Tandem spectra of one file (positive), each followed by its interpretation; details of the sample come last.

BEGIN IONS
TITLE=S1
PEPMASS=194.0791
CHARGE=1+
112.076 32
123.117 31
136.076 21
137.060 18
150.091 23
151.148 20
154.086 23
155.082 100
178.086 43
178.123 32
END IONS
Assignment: Tentative composition C8H13NNaO3+. Another ion of the same compound would help confirm this. Some main peaks are unassigned, so the spectrum may be mixed. tR 3.3 min.

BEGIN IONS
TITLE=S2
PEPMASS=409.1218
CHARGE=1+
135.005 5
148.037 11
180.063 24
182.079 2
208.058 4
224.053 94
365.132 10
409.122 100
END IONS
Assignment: Candidate ion formulas, none certain: C16H22N2NaO9+, score 0.67. Top candidate: [M+Na]+ of C16H22N2O9. If C16H22N2NaO9+: assigned ions: 365.132 C15H22N2NaO7+, 224.053 C8H11NNaO5+, 208.058 C8H11NNaO4+, 180.063 C7H11NNaO3+, 148.037 C6H7NNaO2+, 135.005 C5H4NaO3+. Precursor loses CO2 to 365.132. tR 3.5 min.

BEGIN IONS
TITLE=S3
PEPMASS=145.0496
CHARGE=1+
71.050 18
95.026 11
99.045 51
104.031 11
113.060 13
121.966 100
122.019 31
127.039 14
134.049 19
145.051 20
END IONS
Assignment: The ion is C6H9O4+. Some main peaks are unassigned, so the spectrum may be mixed. tR 3.1 min.

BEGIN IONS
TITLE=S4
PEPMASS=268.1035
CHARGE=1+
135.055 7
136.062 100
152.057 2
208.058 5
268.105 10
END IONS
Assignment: Candidate ion formulas, none certain: C10H14N5O4+, score 0.16. Precursor loses C5H8O4 to 136.062. Fragments with one fitting formula: 136.062 C5H6N5+. tR 3.4 min.

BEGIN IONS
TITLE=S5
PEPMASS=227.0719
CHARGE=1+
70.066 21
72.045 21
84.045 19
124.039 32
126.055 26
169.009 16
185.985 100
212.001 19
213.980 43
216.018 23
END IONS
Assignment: Fragments with one fitting formula: 84.045 C4H6NO+. tR 3.4 min.

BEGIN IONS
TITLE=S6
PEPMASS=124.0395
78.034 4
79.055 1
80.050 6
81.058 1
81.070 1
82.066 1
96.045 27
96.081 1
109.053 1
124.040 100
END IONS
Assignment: Tentatively nicotinic acid, O=C(O)c1cccnc1 or a related isomer (C6H5NO2, [M+H]+). Class: Pyridines and derivatives. tR 3.2 min.
Structure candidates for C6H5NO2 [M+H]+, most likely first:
  nicotinic acid, O=C(O)c1cccnc1, p=32%
  not listed, p=68%
Peaks:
  78.034 C5H4N+ loss of CH2O2
  80.050 C5H6N+ loss of CO2
  96.045 C5H6NO+ loss of CO
  124.040 precursor

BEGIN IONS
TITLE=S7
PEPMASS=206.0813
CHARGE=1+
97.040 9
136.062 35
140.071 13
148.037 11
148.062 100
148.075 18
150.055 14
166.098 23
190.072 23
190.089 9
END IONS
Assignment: Fragments with one fitting formula: 148.075 C9H10NO+, 140.071 C7H10NO2+, 97.040 C4H5N2O+. tR 3.1 min.

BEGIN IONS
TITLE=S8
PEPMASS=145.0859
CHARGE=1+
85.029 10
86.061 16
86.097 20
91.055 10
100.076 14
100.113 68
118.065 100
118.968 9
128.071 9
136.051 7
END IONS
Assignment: Precursor loses 3 H2O to 91.055. Fragments with one fitting formula: 100.076 C5H10NO+, 86.061 C4H8NO+. tR 3.4 min.

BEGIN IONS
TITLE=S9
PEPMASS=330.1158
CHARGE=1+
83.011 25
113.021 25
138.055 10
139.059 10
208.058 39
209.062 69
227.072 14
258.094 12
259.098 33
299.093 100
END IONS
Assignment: Ion C12H21NNaO8+, likely [M+Na]+ of C12H21NO8; structure open. tR 3.1 min.

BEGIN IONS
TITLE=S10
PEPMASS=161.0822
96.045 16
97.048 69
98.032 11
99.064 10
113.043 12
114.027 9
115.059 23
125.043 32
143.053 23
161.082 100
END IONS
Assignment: Tentative composition C8H9N4+. The call may need more than this one scan. Some main peaks are unassigned, so the spectrum may be mixed. tR 3.6 min.

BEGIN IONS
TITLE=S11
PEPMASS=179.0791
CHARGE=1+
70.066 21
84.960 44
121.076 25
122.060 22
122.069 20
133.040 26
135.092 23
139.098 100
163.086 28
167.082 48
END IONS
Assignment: No annotation. tR 3.2 min.

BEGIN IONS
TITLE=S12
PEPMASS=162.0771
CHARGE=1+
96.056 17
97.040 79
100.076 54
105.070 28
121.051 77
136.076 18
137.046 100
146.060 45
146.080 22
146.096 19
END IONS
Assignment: Fragments with one fitting formula: 121.051 C5H5N4+, 100.076 C5H10NO+, 97.040 C4H5N2O+, 96.056 C4H6N3+. tR 3.1 min.

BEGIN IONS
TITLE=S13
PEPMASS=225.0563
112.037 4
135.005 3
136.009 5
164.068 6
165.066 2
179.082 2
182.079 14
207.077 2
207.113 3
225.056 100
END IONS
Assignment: No annotation. tR 3.3 min.

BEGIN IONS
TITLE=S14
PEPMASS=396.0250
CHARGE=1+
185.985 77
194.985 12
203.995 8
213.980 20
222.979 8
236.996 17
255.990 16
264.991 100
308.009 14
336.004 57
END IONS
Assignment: Likely iron adduct ion: FeC14H16N2O8+. tR 3.5 min.

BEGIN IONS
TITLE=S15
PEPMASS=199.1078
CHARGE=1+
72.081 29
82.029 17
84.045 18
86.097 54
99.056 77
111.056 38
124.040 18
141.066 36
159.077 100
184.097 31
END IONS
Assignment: Ion C9H15N2O3+, likely [M+H]+ of C9H14N2O3; structure open. tR 3.1 min.
Peaks:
  72.081 C4H10N+
  82.029 C4H4NO+
  84.045 C4H6NO+
  86.097 C5H12N+
  99.056 C4H7N2O+
  111.056 C5H7N2O+ loss of C4H8O2
  124.040 C6H6NO2+ loss of C3H9NO
  141.066 C6H9N2O2+ loss of C3H6O
  159.077 C6H11N2O3+ loss of C3H4

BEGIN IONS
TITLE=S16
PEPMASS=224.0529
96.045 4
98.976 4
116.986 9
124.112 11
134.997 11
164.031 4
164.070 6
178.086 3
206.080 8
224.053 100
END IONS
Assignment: Tentative composition C8H11NNaO5+. Another ion of the same compound would help confirm this. tR 3.0 min.

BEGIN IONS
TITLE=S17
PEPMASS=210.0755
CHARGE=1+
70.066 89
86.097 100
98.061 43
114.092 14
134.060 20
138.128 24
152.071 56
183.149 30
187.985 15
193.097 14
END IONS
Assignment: Fragments with one fitting formula: 152.071 C8H10NO2+, 114.092 C6H12NO+, 98.061 C5H8NO+, 86.097 C5H12N+. tR 3.4 min.

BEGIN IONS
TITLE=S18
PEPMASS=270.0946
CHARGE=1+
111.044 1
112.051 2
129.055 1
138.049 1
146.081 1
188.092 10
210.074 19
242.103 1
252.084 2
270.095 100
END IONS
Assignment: Ion C10H17NNaO6+, likely [M+Na]+ of C10H17NO6; structure open. tR 3.5 min.
Peaks:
  111.044 C6H7O2+
  146.081 C6H12NO3+
  188.092 C8H14NO4+ loss of C2H3NaO2
  210.074 C8H13NNaO4+ loss of C2H4O2
  252.084 C10H15NNaO5+ loss of H2O
  270.095 precursor

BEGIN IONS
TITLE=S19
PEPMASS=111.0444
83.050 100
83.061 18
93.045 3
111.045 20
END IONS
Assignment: Ion C6H7O2+, likely [M+H]+ of C6H6O2; structure open. tR 3.5 min.
Structure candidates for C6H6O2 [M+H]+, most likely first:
  5-Methylfurfural, Cc1ccc(C=O)o1, p=24%
  2-Furanacetaldehyde, O=CCc1ccco1, p=6%
  Hydroquinone, Oc1ccc(O)cc1, p=5%
  Resorcinol, Oc1cccc(O)c1, p=3%
  4-methylfuran-2-carbaldehyde, Cc1coc(C=O)c1, p=3%
  not listed, p=59%
Peaks:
  83.050 C5H7O+ loss of CO
  111.045 precursor

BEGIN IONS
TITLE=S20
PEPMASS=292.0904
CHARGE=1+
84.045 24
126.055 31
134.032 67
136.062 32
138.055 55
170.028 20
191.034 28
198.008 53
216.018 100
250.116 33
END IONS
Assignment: Fragments with one fitting formula: 138.055 C7H8NO2+, 136.062 C5H6N5+, 126.055 C6H8NO2+. tR 3.3 min.

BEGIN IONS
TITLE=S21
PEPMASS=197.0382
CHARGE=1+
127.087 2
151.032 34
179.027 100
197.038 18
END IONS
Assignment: Tentative composition C8H9N2O2S+. tR 3.6 min.
Peaks:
  151.032 C7H7N2S+ loss of CH2O2
  179.027 C8H7N2OS+ loss of H2O
  197.038 precursor

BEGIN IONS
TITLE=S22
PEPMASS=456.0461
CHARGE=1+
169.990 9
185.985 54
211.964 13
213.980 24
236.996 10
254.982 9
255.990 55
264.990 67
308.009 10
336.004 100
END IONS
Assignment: Likely iron adduct ion: FeC16H20N2O10+. tR 3.4 min.

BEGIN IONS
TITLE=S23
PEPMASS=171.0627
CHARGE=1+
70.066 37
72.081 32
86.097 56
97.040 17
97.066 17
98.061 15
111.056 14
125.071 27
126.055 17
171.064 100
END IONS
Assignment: Fragments with one fitting formula: 126.055 C6H8NO2+, 125.071 C6H9N2O+, 111.056 C5H7N2O+, 98.061 C5H8NO+, 97.040 C4H5N2O+. tR 3.0 min.

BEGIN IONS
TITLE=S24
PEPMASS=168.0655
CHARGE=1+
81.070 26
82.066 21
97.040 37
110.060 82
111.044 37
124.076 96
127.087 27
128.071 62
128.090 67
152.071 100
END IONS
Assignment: The ion is C8H10NO3+. tR 3.1 min.
Peaks:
  81.070 C6H9+ loss of C2HNO3
  82.066 C5H8N+ loss of C3H2O3
  110.060 C6H8NO+ loss of C2H2O2
  111.044 C6H7O2+ loss of C2H3NO
  124.076 C7H10NO+ loss of CO2

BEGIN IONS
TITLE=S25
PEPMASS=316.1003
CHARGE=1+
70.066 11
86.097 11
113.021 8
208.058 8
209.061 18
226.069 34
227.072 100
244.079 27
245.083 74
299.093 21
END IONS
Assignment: The ion is C11H19NNaO8+. tR 3.5 min.

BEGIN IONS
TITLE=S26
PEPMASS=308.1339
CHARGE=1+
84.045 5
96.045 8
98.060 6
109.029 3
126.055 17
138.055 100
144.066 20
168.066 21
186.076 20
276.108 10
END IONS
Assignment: Tentatively COC1OC(CO)C(O)C(OC(C)C(=O)O)C1NC(C)=O or a related isomer (C12H21NO8, [M+H]+). Class: Organooxygen compounds. tR 3.1 min.
Structure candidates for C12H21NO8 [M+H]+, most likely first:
  COC1OC(CO)C(O)C(OC(C)C(=O)O)C1NC(C)=O, p=44%
  not listed, p=56%
Peaks:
  84.045 C4H6NO+
  96.045 C5H6NO+
  98.060 C5H8NO+
  126.055 C6H8NO2+
  138.055 C7H8NO2+
  144.066 C6H10NO3+
  168.066 C8H10NO3+
  186.076 C8H12NO4+
  276.108 C11H18NO7+ loss of CH4O

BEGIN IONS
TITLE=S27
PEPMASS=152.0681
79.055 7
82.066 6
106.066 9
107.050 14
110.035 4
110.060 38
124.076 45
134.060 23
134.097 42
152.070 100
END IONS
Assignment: Fragments with one fitting formula: 110.060 C6H8NO+, 110.035 C4H4N3O+, 82.066 C5H8N+. tR 3.2 min.

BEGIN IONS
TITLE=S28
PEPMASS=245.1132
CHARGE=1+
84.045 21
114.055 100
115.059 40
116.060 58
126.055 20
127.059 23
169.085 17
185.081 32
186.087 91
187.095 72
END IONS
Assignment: The ion is C10H17N2O5+. A better scan would help confirm this. tR 3.1 min.

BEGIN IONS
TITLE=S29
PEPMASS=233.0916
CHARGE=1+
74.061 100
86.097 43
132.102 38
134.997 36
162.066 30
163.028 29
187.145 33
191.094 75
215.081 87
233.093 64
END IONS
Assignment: Tentative composition C12H13N2O3+. The call may need more than this one scan. tR 3.2 min.

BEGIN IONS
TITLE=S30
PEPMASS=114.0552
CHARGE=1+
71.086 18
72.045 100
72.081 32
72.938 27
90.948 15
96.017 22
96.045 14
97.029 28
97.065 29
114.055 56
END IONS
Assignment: Ion C5H8NO2+, likely [M+H]+ of C5H7NO2; structure open. tR 3.3 min.

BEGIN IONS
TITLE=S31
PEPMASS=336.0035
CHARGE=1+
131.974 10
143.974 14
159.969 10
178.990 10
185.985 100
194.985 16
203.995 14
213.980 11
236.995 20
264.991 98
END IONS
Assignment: Likely iron adduct ion: FeC12H12N2O6+. tR 3.4 min.

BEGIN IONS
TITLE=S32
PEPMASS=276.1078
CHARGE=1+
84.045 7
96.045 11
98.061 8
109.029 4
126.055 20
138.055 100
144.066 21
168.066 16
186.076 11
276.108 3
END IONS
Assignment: Likely N-Acetylmuramic Acid, CC(=O)NC1C(O)OC(CO)C(O)C1OC(C)C(=O)O or a close isomer (C11H19NO8, [M+H-H2O]+). Class: Organooxygen compounds. tR 3.1 min.
Structure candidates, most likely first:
  N-Acetylmuramic Acid, CC(=O)NC1C(O)OC(CO)C(O)C1OC(C)C(=O)O as [M+H-H2O]+, p=44%
  CC(O)=NC1C2OCC(O2)C(O)C1OC(C)C(=O)O as [M+H]+, p=13%
  not listed, p=43%
Peaks:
  84.045 C4H6NO+
  96.045 C5H6NO+
  98.061 C5H8NO+
  126.055 C6H8NO2+
  138.055 C7H8NO2+
  144.066 C6H10NO3+
  168.066 C8H10NO3+
  186.076 C8H12NO4+ loss of C3H6O3
  276.108 precursor

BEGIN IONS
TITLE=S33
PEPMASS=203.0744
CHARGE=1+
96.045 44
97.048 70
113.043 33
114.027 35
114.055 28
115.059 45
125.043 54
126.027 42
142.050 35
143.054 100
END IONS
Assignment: The ion is C8H12NO5+. What was isolated is the M+1 isotope of that ion. tR 3.5 min.

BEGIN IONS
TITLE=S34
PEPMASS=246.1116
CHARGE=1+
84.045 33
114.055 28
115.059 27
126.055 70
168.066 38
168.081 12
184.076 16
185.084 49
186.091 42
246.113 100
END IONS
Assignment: Precursor loses C2H4O2 to 186.091, C6H6 to 168.066. Fragments with one fitting formula: 168.066 C8H10NO3+, 126.055 C6H8NO2+, 114.055 C5H8NO2+, 84.045 C4H6NO+. tR 3.3 min.

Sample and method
Organism or sample type: Streptomyces sp. 11-1-2
MS platform: Q Exactive
Medium: yeast extract-malt extract-starch agar
Genotype: wild type
Strain: 11-1-2
Material: agar culture ethyl acetate extract
Time: 14 days
Title: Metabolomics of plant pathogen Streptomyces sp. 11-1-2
Keywords: Streptomyces, Phytotoxin, Plant pathogen, metabolomics
